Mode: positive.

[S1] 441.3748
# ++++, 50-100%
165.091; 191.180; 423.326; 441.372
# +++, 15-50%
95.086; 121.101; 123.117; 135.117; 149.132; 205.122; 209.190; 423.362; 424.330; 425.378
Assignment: Best ion formula, uncertain: C30H49O2+. Class: Prenol lipids. Confidence 0.86. It comes off at 12.7 min.
Fragment ions: 441.372 C30H49O2+ (precursor) | 423.362 C30H47O+ (loss of H2O) | 209.190 C14H25O+ | 205.122 C13H17O2+ | 191.180 C14H23+ | 165.091 C10H13O2+ | 95.086 C7H11+

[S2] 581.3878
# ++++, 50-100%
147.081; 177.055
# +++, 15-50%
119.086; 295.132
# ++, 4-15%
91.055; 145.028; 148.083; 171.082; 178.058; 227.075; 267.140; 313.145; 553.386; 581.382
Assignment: Precursor loses CO to 553.386. Fragments with one fitting formula: 119.086 C9H11+, 91.055 C7H7+. Formula: undetermined. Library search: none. It comes off at 12.7 min.

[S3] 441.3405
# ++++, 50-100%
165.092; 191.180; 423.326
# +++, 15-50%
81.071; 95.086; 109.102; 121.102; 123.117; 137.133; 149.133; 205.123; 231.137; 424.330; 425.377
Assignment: Likely formula C29H44O3 ([M+H]+, ion C29H45O3+). Confidence 0.77. It comes off at 12.7 min.
Fragment ions: 423.326 C29H43O2+ (loss of H2O) | 231.137 C15H19O2+ | 205.123 C13H17O2+ | 191.180 C14H23+ | 165.092 C10H13O2+ | 137.133 C10H17+ | 109.102 C8H13+ | 95.086 C7H11+ | 81.071 C6H9+
Chance of each structure for C29H44O3 [M+H]+: 25% Vatiquinone, CC(C)=CCCC(C)=CCCC(C)=CCCC(C)(O)CCC1=C(C)C(=O)C(C)=C(C)C1=O | 6% 13'-hydroxy-alpha-tocotrienol, CC(=CCCC(C)=CCCC(C)=CCCC1(C)CCc2c(C)c(O)c(C)c(C)c2O1)CO | 69% something else

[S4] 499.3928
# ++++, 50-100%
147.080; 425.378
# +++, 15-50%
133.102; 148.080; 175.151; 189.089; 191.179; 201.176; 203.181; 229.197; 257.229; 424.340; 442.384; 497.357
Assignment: Fragments with one fitting formula: 133.102 C10H13+. Formula: undetermined. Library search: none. It comes off at 12.8 min.

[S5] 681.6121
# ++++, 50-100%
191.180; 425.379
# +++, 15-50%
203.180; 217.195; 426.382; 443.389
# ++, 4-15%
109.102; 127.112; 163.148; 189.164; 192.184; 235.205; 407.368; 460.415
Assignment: Fragments with one fitting formula: 109.102 C8H13+. Formula: undetermined. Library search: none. It comes off at 12.8 min.

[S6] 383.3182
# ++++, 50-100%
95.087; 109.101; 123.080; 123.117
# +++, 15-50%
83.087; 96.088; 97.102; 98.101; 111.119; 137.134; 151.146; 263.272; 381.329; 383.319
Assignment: Fragments with one fitting formula: 109.101 C8H13+, 97.102 C7H13+. Formula: undetermined. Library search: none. It comes off at 12.8 min.

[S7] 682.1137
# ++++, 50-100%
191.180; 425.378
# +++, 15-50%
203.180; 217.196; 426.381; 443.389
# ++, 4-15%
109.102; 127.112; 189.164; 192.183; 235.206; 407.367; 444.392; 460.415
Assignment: Fragments with one fitting formula: 127.112 C8H15O+, 109.102 C8H13+. Formula: undetermined. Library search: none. It comes off at 12.8 min.

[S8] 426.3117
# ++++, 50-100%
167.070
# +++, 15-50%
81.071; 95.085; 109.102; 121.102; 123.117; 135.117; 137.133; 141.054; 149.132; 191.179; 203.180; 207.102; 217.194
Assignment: Ion formula C28H41O3+; adduct and structure open. Class: Prenol lipids. What was isolated is the M+1 isotope of that ion. Confidence 0.95. It comes off at 12.9 min.

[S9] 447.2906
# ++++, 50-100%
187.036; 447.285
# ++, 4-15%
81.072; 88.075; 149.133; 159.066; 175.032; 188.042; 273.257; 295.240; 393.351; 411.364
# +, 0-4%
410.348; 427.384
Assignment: Likely formula C28H40O3 ([M+Na]+, ion C28H40NaO3+). A better scan would help confirm this. Confidence 0.85. It comes off at 13.0 min.
Fragment ions: 447.285 C28H40NaO3+ (precursor) | 273.257 C20H33+ | 187.036 C9H8NaO3+

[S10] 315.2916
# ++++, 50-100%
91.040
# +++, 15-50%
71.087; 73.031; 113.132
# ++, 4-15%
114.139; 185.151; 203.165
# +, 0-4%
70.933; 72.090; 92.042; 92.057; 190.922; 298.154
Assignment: Fragments with one fitting formula: 113.132 C8H17+, 91.040 C3H7O3+. Formula: undetermined. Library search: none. It comes off at 13.0 min.

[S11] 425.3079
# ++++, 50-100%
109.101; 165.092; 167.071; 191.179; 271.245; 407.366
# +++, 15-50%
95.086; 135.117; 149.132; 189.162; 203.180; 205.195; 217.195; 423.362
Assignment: Candidate ion formulas, none certain: C28H41O3+ 0.63. Assuming C28H41O3+: fragments: 217.195 C16H25+, 205.195 C15H25+, 191.179 C14H23+, 167.071 C9H11O3+, 165.092 C10H13O2+, 109.101 C8H13+, 95.086 C7H11+. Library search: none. It comes off at 13.0 min.

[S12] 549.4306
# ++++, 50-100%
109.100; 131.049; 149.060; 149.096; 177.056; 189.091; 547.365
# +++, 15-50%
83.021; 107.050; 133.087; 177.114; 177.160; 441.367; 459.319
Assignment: Best ion formula, uncertain: C32H57N2O5+. This ion alone may not settle the call. It comes off at 13.0 min.

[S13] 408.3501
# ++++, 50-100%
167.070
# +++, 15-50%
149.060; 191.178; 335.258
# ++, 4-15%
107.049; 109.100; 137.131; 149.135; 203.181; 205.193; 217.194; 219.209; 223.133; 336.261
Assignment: [M+NH4]+ of C25H42O3; probably Octyl-3,5-di-tert-butyl-4-hydroxyhydrocinnamate, CCCCCCCCOC(=O)CCc1cc(C(C)(C)C)c(O)c(C(C)(C)C)c1 or a near isomer. Class: Fatty Acyls. Confidence 0.83. It comes off at 13.0 min.
Fragment ions: 335.258 C21H35O3+ (loss of C4H11N) | 223.133 C13H19O3+ | 217.194 C16H25+ | 167.070 C9H11O3+ | 149.060 C9H9O2+ | 109.100 C8H13+ | 107.049 C7H7O+
Chance of each structure for C25H42O3 [M+NH4]+: 13% Octyl-3,5-di-tert-butyl-4-hydroxyhydrocinnamate, CCCCCCCCOC(=O)CCc1cc(C(C)(C)C)c(O)c(C(C)(C)C)c1 | 87% something else

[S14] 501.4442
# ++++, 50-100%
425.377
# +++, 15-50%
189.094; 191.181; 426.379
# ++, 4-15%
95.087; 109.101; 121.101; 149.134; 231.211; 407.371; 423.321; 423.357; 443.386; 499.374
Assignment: Fragments with one fitting formula: 109.101 C8H13+. Formula: undetermined. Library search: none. It comes off at 13.1 min.

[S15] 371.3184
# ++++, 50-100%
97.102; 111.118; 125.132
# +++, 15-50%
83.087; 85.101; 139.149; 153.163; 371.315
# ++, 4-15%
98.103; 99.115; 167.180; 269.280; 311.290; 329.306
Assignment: Best ion formula, uncertain: C22H43O4+. This ion alone may not settle the call. It comes off at 13.1 min.

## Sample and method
Organism or sample type: Euphorbia hyssopifolia
Mass spectrometer: Maxis II q-TOF
Preparation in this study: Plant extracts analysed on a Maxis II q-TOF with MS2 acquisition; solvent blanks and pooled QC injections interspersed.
Run details: material: stem
Study: Various plant parts
Accession: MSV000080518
